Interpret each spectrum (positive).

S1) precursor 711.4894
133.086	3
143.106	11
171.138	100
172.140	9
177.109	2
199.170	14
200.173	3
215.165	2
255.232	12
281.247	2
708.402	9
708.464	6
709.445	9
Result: Likely formula C36H70O13 ([M+H]+, ion C36H71O13+). It comes off at 364 s.
Candidates, with the chance of each: CCCCC(CC)C(=O)OCCOCCOCCOCCOCCOCCOCCOCCOCCOCCOC(=O)C(CC)CCCC as [M+H]+, p=28% | CCCCCCCC(=O)OCCOCCOCCOCCOCCOCCOCCOCCOCCOCCOC(=O)CCCCCCC as [M+H]+, p=25% | CCCCCCCC(=O)OCCOCCOCCOCCOCCOCCOCCOCCOCCOCCOC(=O)C(CC)CCCC as [M+H]+, p=10% | CCCCCCCC(=O)OCCOCCOCCOCCOCCOCCOCCOCCOCCOCCOCCOCCOCCCC as [M+H-H2O]+, p=9% | other, p=28%

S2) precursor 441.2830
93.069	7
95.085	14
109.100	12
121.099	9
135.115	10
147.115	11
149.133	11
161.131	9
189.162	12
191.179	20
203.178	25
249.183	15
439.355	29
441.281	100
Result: Small ions: 161.131 C12H17+, 109.100 C8H13+, 95.085 C7H11+. No formula scored well. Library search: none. It comes off at 368 s.

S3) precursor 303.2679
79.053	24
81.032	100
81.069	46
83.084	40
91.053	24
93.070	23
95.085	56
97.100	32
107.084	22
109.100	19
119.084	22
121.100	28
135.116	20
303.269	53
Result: Small ions: 95.085 C7H11+, 93.070 C7H9+, 79.053 C6H7+. No formula scored well. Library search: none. It comes off at 383 s.

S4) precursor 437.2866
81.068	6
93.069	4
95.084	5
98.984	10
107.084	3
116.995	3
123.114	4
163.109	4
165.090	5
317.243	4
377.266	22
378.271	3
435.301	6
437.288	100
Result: Best ion formula, uncertain: C23H42NaO6+. It comes off at 387 s.

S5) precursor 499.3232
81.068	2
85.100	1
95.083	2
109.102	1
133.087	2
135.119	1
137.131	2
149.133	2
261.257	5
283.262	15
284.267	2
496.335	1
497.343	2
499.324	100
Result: Small ions: 137.131 C10H17+, 85.100 C6H13+. No formula scored well. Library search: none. It comes off at 390 s.

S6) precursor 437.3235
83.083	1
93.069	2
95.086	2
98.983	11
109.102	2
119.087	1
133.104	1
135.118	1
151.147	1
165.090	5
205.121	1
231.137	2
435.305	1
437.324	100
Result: Best ion formula, uncertain: C24H46NaO5+. Another ion of the same compound would help confirm this. It comes off at 415 s.

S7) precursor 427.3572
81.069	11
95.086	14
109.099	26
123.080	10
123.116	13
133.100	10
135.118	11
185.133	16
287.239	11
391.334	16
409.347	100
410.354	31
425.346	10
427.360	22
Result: Losses from the precursor: 2 H2O to 391.334. Small ions: 123.116 C9H15+, 123.080 C8H11O+. No formula scored well. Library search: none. It comes off at 422 s.

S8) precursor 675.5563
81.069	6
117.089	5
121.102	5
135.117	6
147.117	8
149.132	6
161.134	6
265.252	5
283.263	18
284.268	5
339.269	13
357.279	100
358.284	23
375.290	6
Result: Likely formula C42H74O6 ([M+H]+, ion C42H75O6+). It comes off at 497 s.

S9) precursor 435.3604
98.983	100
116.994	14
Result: Tentatively Tris(2-ethylhexyl)phosphate, CCCCC(CC)COP(=O)(OCC(CC)CCCC)OCC(CC)CCCC or a related isomer (C24H51O4P, [M+H]+). Class: Organic phosphoric acids and derivatives. It comes off at 500 s.
Candidates for C24H51O4P [M+H]+, with the chance of each: Tris(2-ethylhexyl)phosphate, CCCCC(CC)COP(=O)(OCC(CC)CCCC)OCC(CC)CCCC, p=48% | other, p=52%

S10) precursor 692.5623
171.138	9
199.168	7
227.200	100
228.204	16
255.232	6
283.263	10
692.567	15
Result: Small ions: 171.138 C10H19O2+. Tentative formulas, best first: C45H74NO4+ (71% of fragment height). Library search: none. It comes off at 510 s.

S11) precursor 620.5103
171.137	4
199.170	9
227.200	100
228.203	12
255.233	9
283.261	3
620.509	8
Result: Tentatively CCCCCCCCCCCC(=O)OCCOCCOCCOCCOCCOC(=O)CCCCCCCCCCC or a related isomer (C34H66O8, [M+NH4]+). It comes off at 513 s.
Candidates for C34H66O8 [M+NH4]+, with the chance of each: CCCCCCCCCCCC(=O)OCCOCCOCCOCCOCCOC(=O)CCCCCCCCCCC, p=57% | other, p=43%

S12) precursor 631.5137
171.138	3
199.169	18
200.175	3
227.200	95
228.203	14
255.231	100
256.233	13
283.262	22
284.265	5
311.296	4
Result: Tentative formulas, best first: C36H71O8+ (55% of fragment height). If right, neutral C36H70O8, [M+H]+. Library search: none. It comes off at 542 s.

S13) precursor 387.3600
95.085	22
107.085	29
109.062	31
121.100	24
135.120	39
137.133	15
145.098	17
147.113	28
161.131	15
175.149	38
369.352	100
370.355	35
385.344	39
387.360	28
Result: Composition C27H47O+; not identified further. This scan alone may not settle the call. It comes off at 547 s.

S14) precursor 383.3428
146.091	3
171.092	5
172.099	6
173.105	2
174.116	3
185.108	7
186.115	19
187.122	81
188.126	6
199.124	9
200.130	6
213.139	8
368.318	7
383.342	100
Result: Best ion formula, uncertain: C26H43N2+. This scan alone may not settle the call. It comes off at 557 s.

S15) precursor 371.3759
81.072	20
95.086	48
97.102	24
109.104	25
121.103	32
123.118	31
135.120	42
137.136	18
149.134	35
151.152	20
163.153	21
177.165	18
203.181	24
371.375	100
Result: No formula scored well. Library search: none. It comes off at 565 s.

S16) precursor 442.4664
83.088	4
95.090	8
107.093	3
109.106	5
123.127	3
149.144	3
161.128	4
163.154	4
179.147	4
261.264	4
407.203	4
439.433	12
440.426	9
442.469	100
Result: Small ions: 163.154 C6H19N4O+, 161.128 C7H17N2O2+. No formula scored well. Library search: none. It comes off at 570 s.

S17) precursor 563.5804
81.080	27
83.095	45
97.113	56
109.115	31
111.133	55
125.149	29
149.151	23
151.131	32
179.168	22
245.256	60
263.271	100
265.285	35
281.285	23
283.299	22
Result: No formula scored well. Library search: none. It comes off at 581 s.

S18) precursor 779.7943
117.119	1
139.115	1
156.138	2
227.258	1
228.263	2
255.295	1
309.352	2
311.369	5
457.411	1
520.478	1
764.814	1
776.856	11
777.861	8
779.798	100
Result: Small ions: 156.138 C9H18NO+. No formula scored well. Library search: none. It comes off at 595 s.

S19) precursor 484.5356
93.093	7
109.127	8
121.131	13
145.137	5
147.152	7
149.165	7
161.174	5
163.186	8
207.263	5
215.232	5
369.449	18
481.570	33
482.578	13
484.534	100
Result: No formula scored well. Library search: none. It comes off at 601 s.

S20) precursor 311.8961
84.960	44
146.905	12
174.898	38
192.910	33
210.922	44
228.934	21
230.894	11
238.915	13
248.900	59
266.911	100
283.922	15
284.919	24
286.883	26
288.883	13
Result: Likely inorganic or metal-containing ion. It comes off at 614 s.

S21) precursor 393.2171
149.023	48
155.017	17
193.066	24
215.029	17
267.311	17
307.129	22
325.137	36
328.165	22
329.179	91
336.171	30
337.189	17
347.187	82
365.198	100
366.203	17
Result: Best ion formula, uncertain: C24H29N2O3+. It comes off at 631 s.

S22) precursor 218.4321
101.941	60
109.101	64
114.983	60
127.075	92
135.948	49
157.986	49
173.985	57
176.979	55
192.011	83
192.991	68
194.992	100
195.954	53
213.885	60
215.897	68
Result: No formula scored well. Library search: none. It comes off at 632 s.

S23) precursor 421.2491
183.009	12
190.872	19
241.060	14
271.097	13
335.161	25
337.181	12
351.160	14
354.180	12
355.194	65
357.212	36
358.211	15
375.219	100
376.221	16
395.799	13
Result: No formula scored well. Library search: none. It comes off at 641 s.

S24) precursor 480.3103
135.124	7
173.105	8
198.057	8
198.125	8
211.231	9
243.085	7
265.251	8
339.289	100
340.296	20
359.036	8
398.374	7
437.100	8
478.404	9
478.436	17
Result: Best ion formula, uncertain: C30H42NO4+. It comes off at 701 s.

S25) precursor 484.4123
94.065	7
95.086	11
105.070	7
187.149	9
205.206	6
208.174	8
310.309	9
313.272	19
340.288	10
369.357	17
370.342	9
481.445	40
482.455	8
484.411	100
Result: Small ions: 94.065 C6H8N+. No formula scored well. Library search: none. It comes off at 703 s.

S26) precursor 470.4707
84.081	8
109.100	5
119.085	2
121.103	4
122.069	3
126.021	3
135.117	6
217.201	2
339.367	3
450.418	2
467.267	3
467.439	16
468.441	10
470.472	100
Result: Small ions: 119.085 C9H11+, 109.100 C8H13+, 84.081 C5H10N+. Commonly read as 84.081 (lysine or pipecolate immonium), though other structures fit. No formula scored well. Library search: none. It comes off at 707 s.

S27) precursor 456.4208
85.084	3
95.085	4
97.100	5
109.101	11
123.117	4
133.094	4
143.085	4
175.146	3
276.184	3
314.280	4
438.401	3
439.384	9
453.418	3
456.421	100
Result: Small ions: 109.101 C8H13+, 97.100 C7H13+, 95.085 C7H11+. No formula scored well. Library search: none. It comes off at 711 s.

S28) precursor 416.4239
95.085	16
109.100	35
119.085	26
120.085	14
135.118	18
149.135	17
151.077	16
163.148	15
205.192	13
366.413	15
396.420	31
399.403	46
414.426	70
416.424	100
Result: Small ions: 119.085 C9H11+, 109.100 C8H13+, 95.085 C7H11+. No formula scored well. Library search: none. It comes off at 715 s.

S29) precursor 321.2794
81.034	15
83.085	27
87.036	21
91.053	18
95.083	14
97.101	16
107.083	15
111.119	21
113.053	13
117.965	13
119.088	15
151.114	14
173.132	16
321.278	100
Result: Small ions: 97.101 C7H13+, 83.085 C6H11+. No formula scored well. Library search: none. It comes off at 716 s.

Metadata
Sample origin: Homo sapiens
Instrument: maXis
Preparation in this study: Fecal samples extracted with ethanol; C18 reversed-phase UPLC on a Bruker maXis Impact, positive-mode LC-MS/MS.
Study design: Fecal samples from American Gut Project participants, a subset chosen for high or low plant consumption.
Material: feces
Extract: ethanol
Method: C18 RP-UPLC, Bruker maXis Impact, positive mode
Study: AGP high/low plant consumption subset
